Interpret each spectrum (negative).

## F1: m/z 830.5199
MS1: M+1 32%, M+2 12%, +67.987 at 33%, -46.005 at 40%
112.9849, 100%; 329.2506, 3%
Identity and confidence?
Ion formula probably C43H77NO12P-. Another ion of the same compound would help confirm this. Much of the strong signal is not assigned to this ion. RT = 8.8 min CE 25.

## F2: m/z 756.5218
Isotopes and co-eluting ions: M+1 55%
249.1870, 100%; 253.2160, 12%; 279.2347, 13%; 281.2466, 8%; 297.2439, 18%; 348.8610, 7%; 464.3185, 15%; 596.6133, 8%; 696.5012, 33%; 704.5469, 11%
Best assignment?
Mass differences fit C2H4O2 to 696.5012. Peaks explained: 696.5012 C39H71NO7P-, 249.1870 C16H25O2-. A weak lead: PC O-32:4, C40H74NO7P, [M+HCOO]-. Confidence 0.55. RT = 8.8 min CE 25.

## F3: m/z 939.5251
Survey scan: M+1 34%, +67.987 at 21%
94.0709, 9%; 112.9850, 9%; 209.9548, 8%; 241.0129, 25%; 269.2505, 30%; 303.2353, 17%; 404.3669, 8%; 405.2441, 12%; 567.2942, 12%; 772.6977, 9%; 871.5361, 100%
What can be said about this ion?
A weak lead: PI 37:4, C46H81O13P, [M-H+HCOONa]-. Another ion of the same compound would help confirm this. Confidence 0.55. RT = 8.8 min CE 25.

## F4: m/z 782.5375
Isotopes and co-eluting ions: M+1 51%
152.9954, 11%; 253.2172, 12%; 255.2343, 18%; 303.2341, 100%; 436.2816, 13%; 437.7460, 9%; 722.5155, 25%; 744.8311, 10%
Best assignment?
Mass differences fit C2H4O2 to 722.5155. Main product ions: 722.5155 C41H73NO7P-, 303.2341 C20H31O2-, 255.2343 C16H31O2-, 253.2172 C16H29O2-, 152.9954 C3H6O5P-. Ion formula probably C43H77NO9P-. Class: Glycerophospholipids. Confidence 0.74. RT = 8.7 min CE 25.

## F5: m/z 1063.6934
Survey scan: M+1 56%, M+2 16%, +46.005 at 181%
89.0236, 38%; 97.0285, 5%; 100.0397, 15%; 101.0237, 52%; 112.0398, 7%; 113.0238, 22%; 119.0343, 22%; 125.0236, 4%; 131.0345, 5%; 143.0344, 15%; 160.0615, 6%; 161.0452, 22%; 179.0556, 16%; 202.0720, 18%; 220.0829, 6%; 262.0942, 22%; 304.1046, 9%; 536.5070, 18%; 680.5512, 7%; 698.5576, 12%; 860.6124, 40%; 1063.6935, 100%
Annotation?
Mass differences fit C8H13NO5 to 860.6124. Main product ions: 860.6124 C46H86NO13-, 262.0942 C10H16NO7-, 161.0452 C6H9O5-. The ion is C54H99N2O18-. RT = 8.8 min CE 25.

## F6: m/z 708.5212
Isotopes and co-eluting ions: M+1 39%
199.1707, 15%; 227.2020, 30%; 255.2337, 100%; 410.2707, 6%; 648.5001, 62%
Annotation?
Mass differences fit C2H4O2 to 648.5001. Fragment formulas: 648.5001 C35H71NO7P-, 255.2337 C16H31O2-, 227.2020 C14H27O2-, 199.1707 C12H23O2-. A weak lead: PC O-28:0, C36H74NO7P, [M+HCOO]-. Confidence 0.55. RT = 8.7 min CE 25.

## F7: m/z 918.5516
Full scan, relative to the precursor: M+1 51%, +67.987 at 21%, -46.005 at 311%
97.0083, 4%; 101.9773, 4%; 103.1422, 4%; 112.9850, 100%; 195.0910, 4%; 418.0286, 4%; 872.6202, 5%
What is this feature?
Ion formula probably C48H82NNaO12P-. Another ion of the same compound would help confirm this. RT = 8.8 min CE 25.

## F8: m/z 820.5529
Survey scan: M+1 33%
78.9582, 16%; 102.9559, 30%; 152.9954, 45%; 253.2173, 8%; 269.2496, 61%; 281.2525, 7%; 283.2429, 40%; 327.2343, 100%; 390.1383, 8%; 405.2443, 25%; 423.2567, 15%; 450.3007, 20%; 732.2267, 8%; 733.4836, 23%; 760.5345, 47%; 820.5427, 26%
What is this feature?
Ion formula probably C46H79NO9P-. RT = 8.8 min CE 25.

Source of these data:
Species: Homo sapiens
Mass spectrometer: ABI Sciex 6600 TripleTOF
Study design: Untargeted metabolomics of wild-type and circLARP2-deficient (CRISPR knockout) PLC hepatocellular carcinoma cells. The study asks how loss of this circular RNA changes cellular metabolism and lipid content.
Genotype: wild type
Material: Cultured cells
Strain: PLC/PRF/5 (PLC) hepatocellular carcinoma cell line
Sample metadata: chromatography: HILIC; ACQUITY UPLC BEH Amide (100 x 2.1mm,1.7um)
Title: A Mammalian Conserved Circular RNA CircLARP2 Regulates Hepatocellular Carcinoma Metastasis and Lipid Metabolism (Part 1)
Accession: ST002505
